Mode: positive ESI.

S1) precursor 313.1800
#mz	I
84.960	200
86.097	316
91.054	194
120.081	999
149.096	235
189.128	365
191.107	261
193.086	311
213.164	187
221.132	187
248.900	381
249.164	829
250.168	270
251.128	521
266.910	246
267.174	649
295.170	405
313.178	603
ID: Precursor loses H2O to 295.170, CH2O2 to 267.174, CH2O2 + H2O to 249.164. Small ions: 120.081 C8H10N+, 91.054 C7H7+, 86.097 C5H12N+. Commonly read as 120.081 (phenylalanine immonium), 91.054 (benzyl or tropylium), 86.097 (leucine or isoleucine immonium), though other structures fit. Retention time: 2.4 min.

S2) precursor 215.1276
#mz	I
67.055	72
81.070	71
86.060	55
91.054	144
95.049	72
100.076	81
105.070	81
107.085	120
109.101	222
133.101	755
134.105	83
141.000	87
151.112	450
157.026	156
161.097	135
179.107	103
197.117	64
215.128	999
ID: Tentatively the lipid FA 11:2;O2 (C11H18O4, [M+H]+). Retention time: 2.4 min.
Peaks:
- m/z 67.055 C5H7+
- m/z 81.070 C6H9+
- m/z 91.054 C7H7+
- m/z 95.049 C6H7O+
- m/z 105.070 C8H9+
- m/z 107.085 C8H11+
- m/z 109.101 C8H13+
- m/z 133.101 C10H13+ loss of CH6O4
- m/z 151.112 C10H15O+ loss of CH2O2 + H2O
- m/z 161.097 C11H13O+ loss of 3 H2O
- m/z 179.107 C11H15O2+ loss of 2 H2O
- m/z 197.117 C11H17O3+ loss of H2O
- m/z 215.128 C11H19O4+ precursor

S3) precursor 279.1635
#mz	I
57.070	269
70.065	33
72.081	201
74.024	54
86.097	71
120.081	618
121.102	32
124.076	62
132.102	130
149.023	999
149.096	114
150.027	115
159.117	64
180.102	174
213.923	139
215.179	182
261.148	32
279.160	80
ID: Small ions: 159.117 C12H15+, 120.081 C8H10N+, 86.097 C5H12N+, 74.024 C2H4NO2+, 72.081 C4H10N+, 57.070 C4H9+. Commonly read as 120.081 (phenylalanine immonium), though other structures fit. Retention time: 2.5 min.

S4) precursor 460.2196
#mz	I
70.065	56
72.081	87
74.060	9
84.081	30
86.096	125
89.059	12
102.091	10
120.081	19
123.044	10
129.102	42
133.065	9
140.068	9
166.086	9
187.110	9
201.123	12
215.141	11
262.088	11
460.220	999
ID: C25H31N3NaO4+; most likely C25H31N3O4 as [M+Na]+. No structure assigned. Retention time: 2.5 min.
Chance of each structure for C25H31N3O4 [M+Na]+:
- 0.14 Dicoumaroyl Spermidine, O=C(C=Cc1ccc(O)cc1)NCCCCNCCCNC(=O)C=Cc1ccc(O)cc1
- 0.13 O=C1CC(c2ccc(O)cc2)NCCCN(C(=O)C=Cc2ccc(O)cc2)CCCCN1
- 0.08 Lunarine, O=C1CCC23C=CC(=O)NCCCCNCCCNC(=O)C=Cc4ccc(c2c4)OC3C1
- 0.65 not listed
Peaks:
- m/z 70.065 C4H8N+
- m/z 72.081 C4H10N+
- m/z 74.060 C3H8NO+
- m/z 84.081 C5H10N+
- m/z 86.096 C5H12N+
- m/z 102.091 C5H12NO+
- m/z 120.081 C8H10N+
- m/z 123.044 C7H7O2+
- m/z 129.102 C6H13N2O+
- m/z 133.065 C9H9O+
- m/z 166.086 C9H12NO2+
- m/z 187.110 C11H16NaO+
- m/z 201.123 C9H17N2O3+
- m/z 215.141 C13H20NaO+
- m/z 262.088 C17H12NO2+
- m/z 460.220 C25H31N3NaO4+ precursor

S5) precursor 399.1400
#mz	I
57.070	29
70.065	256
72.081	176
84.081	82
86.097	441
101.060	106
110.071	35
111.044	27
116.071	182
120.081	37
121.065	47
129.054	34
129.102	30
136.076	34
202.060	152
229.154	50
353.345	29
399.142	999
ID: Small ions: 120.081 C8H10N+, 116.071 C5H10NO2+, 86.097 C5H12N+, 84.081 C5H10N+, 72.081 C4H10N+, 70.065 C4H8N+, 57.070 C4H9+. Commonly read as 86.097 (leucine or isoleucine immonium), 84.081 (lysine or pipecolate immonium), 70.065 (proline immonium), though other structures fit. Retention time: 2.5 min.

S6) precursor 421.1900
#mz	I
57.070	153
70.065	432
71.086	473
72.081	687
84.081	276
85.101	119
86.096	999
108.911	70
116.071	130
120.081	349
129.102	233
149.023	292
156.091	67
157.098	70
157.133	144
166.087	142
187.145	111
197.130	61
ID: Small ions: 120.081 C8H10N+, 116.071 C5H10NO2+, 86.096 C5H12N+, 85.101 C6H13+, 84.081 C5H10N+, 72.081 C4H10N+, 71.086 C5H11+, 70.065 C4H8N+, 57.070 C4H9+. Commonly read as 120.081 (phenylalanine immonium), 86.096 (leucine or isoleucine immonium), 84.081 (lysine or pipecolate immonium), though other structures fit. Ranked ion formulas (unconfirmed): C20H29N4O4S+, score 0.11. Retention time: 2.5 min.

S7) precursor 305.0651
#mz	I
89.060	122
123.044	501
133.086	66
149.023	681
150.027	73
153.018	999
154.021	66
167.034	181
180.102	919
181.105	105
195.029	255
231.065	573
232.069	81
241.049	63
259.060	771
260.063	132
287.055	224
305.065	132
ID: Tentatively Taxifolin, O=C1c2c(O)cc(O)cc2OC(c2ccc(O)c(O)c2)C1O (C15H12O7, [M+H]+). Retention time: 2.5 min.
Chance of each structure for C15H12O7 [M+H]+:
- 0.55 Taxifolin, O=C1c2c(O)cc(O)cc2OC(c2ccc(O)c(O)c2)C1O
- 0.05 O=C1c2c(O)cc(O)cc2OC(c2cc(O)cc(O)c2)C1O
- 0.40 not listed
Peaks:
- m/z 123.044 C7H7O2+
- m/z 149.023 C8H5O3+
- m/z 153.018 C7H5O4+
- m/z 167.034 C8H7O4+
- m/z 195.029 C9H7O5+
- m/z 231.065 C13H11O4+ loss of C2H2O3
- m/z 241.049 C14H9O4+ loss of CH2O2 + H2O
- m/z 259.060 C14H11O5+ loss of CH2O2
- m/z 287.055 C15H11O6+ loss of H2O
- m/z 305.065 C15H13O7+ precursor

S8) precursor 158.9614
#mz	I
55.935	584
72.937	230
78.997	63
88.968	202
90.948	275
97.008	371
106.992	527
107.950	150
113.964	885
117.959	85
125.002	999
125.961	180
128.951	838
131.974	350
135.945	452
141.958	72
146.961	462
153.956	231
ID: Likely inorganic or metal-containing ion. Retention time: 2.5 min.

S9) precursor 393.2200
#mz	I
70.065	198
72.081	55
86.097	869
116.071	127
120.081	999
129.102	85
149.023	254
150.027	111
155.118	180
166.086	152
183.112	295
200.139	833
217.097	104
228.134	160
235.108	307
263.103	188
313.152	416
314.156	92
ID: Small ions: 120.081 C8H10N+, 116.071 C5H10NO2+, 86.097 C5H12N+, 72.081 C4H10N+, 70.065 C4H8N+. Commonly read as 120.081 (phenylalanine immonium), 86.097 (leucine or isoleucine immonium), 70.065 (proline immonium), though other structures fit. Retention time: 2.5 min.

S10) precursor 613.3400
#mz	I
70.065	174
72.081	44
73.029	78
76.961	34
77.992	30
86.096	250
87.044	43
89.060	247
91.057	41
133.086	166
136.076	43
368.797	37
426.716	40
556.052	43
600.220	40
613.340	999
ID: Small ions: 89.060 C4H9O2+, 87.044 C4H7O2+, 86.096 C5H12N+, 73.029 C3H5O2+, 72.081 C4H10N+, 70.065 C4H8N+. Commonly read as 89.060 (polyethylene glycol unit), 86.096 (leucine or isoleucine immonium), 70.065 (proline immonium), though other structures fit. Retention time: 2.5 min.

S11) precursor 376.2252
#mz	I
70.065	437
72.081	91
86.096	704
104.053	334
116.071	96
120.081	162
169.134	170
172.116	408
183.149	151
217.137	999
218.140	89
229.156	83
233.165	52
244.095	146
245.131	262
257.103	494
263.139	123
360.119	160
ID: C20H30N3O4+; most likely C20H29N3O4 as [M+H]+. No structure assigned. Retention time: 2.5 min.
Peaks:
- m/z 70.065 C4H8N+
- m/z 72.081 C4H10N+
- m/z 86.096 C5H12N+
- m/z 116.071 C5H10NO2+
- m/z 120.081 C8H10N+
- m/z 169.134 C9H17N2O+
- m/z 183.149 C10H19N2O+
- m/z 229.156 C11H21N2O3+
- m/z 233.165 C14H21N2O+
- m/z 244.095 C14H14NO3+
- m/z 245.131 C19H17+
- m/z 257.103 C15H15NO3+•
- m/z 263.139 C14H19N2O3+

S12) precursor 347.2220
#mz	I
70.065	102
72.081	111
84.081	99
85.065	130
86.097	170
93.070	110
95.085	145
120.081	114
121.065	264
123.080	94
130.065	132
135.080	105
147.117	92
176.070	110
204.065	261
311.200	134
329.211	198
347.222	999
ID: Precursor loses H2O to 329.211, 2 H2O to 311.200. Small ions: 147.117 C11H15+, 130.065 C9H8N+, 120.081 C8H10N+, 95.085 C7H11+, 93.070 C7H9+, 86.097 C5H12N+, 84.081 C5H10N+, 72.081 C4H10N+, 70.065 C4H8N+. Commonly read as 130.065 (indole methylene), 120.081 (phenylalanine immonium), 86.097 (leucine or isoleucine immonium), though other structures fit. Retention time: 2.5 min.

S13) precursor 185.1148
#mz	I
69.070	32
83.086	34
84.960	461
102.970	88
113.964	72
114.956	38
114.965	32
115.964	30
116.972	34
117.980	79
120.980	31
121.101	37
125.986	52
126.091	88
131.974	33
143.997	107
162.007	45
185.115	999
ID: Likely inorganic or metal-containing ion. A better scan would help confirm this. Retention time: 2.5 min.

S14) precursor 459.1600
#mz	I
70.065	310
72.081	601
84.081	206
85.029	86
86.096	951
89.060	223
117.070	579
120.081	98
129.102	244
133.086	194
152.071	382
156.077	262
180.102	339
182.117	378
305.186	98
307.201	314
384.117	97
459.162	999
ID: Small ions: 120.081 C8H10N+, 117.070 C9H9+, 89.060 C4H9O2+, 86.096 C5H12N+, 85.029 C4H5O2+, 84.081 C5H10N+, 72.081 C4H10N+, 70.065 C4H8N+. Commonly read as 89.060 (polyethylene glycol unit), 86.096 (leucine or isoleucine immonium), 84.081 (lysine or pipecolate immonium), though other structures fit. Ranked ion formulas (unconfirmed): C19H27N2O11+, score 0.37. Retention time: 2.5 min.

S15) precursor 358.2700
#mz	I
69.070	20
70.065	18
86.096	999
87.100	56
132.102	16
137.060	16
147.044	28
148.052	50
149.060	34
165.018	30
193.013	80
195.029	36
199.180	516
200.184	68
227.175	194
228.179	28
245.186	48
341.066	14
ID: C18H36N3O4+; most likely C18H35N3O4 as [M+H]+. No structure assigned. Retention time: 2.5 min.
Chance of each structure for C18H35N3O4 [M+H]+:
- 0.15 Leu-leu-leu, CC(C)CC(N)C(=O)NC(CC(C)C)C(=O)NC(CC(C)C)C(=O)O
- 0.04 Ile-Ile-Ile, CCC(C)C(N)C(=O)NC(C(=O)NC(C(=O)O)C(C)CC)C(C)CC
- 0.81 not listed
Peaks:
- m/z 86.096 C5H12N+
- m/z 199.180 C11H23N2O+
- m/z 227.175 C12H23N2O2+
- m/z 245.186 C12H25N2O3+

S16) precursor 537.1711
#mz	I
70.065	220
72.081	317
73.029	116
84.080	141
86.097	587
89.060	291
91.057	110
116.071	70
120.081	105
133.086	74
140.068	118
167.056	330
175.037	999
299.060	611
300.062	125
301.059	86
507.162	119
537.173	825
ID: Precursor loses CH2O to 507.162. Small ions: 120.081 C8H10N+, 116.071 C5H10NO2+, 89.060 C4H9O2+, 86.097 C5H12N+, 84.080 C5H10N+, 73.029 C3H5O2+, 72.081 C4H10N+, 70.065 C4H8N+. Commonly read as 89.060 (polyethylene glycol unit), 86.097 (leucine or isoleucine immonium), 70.065 (proline immonium), though other structures fit. Retention time: 2.5 min.

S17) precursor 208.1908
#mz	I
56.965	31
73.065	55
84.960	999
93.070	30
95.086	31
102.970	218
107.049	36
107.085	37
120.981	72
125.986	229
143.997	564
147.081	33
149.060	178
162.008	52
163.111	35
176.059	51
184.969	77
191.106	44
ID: Tentative composition C10H26NO3+. This spectrum alone may not be enough to confirm it. Much of the strong signal is not assigned to this ion. Retention time: 2.5 min.

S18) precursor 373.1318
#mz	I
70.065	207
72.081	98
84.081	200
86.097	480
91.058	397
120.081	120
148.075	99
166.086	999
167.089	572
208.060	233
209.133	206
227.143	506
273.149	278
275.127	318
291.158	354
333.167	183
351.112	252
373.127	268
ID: Small ions: 120.081 C8H10N+, 86.097 C5H12N+, 84.081 C5H10N+, 72.081 C4H10N+, 70.065 C4H8N+. Commonly read as 86.097 (leucine or isoleucine immonium), 84.081 (lysine or pipecolate immonium), 70.065 (proline immonium), though other structures fit. Ranked ion formulas (unconfirmed): C18H21N4O3S+, score 0.25. Retention time: 2.5 min.

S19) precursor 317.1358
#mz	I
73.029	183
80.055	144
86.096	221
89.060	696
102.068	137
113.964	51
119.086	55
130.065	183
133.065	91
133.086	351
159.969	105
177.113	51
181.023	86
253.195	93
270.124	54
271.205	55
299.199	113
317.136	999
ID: Small ions: 130.065 C9H8N+, 119.086 C9H11+, 89.060 C4H9O2+, 86.096 C5H12N+, 73.029 C3H5O2+. Commonly read as 130.065 (indole methylene), 89.060 (polyethylene glycol unit), 86.096 (leucine or isoleucine immonium), though other structures fit. Retention time: 2.6 min.

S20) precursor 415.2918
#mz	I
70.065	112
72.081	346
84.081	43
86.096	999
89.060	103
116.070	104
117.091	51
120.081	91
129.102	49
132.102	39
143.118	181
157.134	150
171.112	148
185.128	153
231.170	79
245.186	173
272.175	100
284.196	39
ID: Tentatively CC(C)CC(NC(=O)C(CC(C)C)NC(=O)C(NC(=O)C(C)N)C(C)C)C(=O)O or a related isomer (C20H38N4O5, [M+H]+). Likely class: Polypeptides. Retention time: 2.6 min.
Peaks:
- m/z 70.065 C4H8N+
- m/z 72.081 C4H10N+
- m/z 84.081 C5H10N+
- m/z 86.096 C5H12N+
- m/z 116.070 C5H10NO2+
- m/z 117.091 C6H13O2+
- m/z 120.081 C8H10N+
- m/z 129.102 C6H13N2O+
- m/z 143.118 C7H15N2O+
- m/z 157.134 C8H17N2O+
- m/z 171.112 C8H15N2O2+
- m/z 185.128 C9H17N2O2+
- m/z 231.170 C11H23N2O3+
- m/z 245.186 C12H25N2O3+

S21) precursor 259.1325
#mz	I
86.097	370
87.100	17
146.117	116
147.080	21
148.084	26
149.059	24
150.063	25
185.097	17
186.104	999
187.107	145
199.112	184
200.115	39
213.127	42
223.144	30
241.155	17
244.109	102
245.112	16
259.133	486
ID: Precursor loses C2H4O2 to 199.112. Small ions: 86.097 C5H12N+. Commonly read as 86.097 (leucine or isoleucine immonium), though other structures fit. Retention time: 2.6 min.

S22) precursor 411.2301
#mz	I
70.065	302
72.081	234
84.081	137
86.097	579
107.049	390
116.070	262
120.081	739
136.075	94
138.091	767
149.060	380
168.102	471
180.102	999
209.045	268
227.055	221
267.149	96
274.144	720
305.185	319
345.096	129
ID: Small ions: 120.081 C8H10N+, 116.070 C5H10NO2+, 86.097 C5H12N+, 84.081 C5H10N+, 72.081 C4H10N+, 70.065 C4H8N+. Commonly read as 120.081 (phenylalanine immonium), 86.097 (leucine or isoleucine immonium), 70.065 (proline immonium), though other structures fit. Ranked ion formulas (unconfirmed): C21H35N2O4S+, score 0.15. Retention time: 2.6 min.

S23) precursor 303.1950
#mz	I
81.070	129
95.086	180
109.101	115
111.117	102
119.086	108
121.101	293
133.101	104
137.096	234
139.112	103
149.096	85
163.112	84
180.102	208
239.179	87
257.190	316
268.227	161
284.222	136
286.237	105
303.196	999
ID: Precursor loses CH2O2 to 257.190, CH2O2 + H2O to 239.179. Small ions: 133.101 C10H13+, 121.101 C9H13+, 119.086 C9H11+, 111.117 C8H15+, 109.101 C8H13+, 95.086 C7H11+, 81.070 C6H9+. Retention time: 2.6 min.

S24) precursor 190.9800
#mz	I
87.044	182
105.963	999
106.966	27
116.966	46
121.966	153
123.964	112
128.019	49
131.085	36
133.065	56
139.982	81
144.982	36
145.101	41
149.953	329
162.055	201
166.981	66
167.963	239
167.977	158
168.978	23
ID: Likely inorganic or metal-containing ion. Retention time: 2.6 min.

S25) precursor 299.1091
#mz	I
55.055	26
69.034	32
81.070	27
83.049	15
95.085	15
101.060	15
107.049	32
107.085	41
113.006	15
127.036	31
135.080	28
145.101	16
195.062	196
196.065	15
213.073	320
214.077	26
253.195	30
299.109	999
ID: Tentatively 3R-[3R-(3R-Hydroxybutyryloxy)-butyryloxy)buteric acid, CC(O)CC(=O)OC(C)CC(=O)OC(C)CC(=O)O (C12H20O7, [M+Na]+). Retention time: 2.6 min.
Chance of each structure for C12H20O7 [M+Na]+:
- 0.66 3R-[3R-(3R-Hydroxybutyryloxy)-butyryloxy)buteric acid, CC(O)CC(=O)OC(C)CC(=O)OC(C)CC(=O)O
- 0.34 not listed
Peaks:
- m/z 55.055 C4H7+
- m/z 69.034 C4H5O+
- m/z 81.070 C6H9+
- m/z 83.049 C5H7O+
- m/z 95.085 C7H11+
- m/z 101.060 C5H9O2+
- m/z 107.049 C7H7O+
- m/z 107.085 C8H11+
- m/z 127.036 C4H8NaO3+
- m/z 135.080 C9H11O+
- m/z 145.101 C11H13+
- m/z 195.062 C8H12NaO4+
- m/z 213.073 C8H14NaO5+ loss of C4H6O2
- m/z 299.109 C12H20NaO7+ precursor

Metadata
Sample origin: Rattus norvegicus
Mass spectrometer: Q Exactive
Material: feces
Project: ONR RatStudy
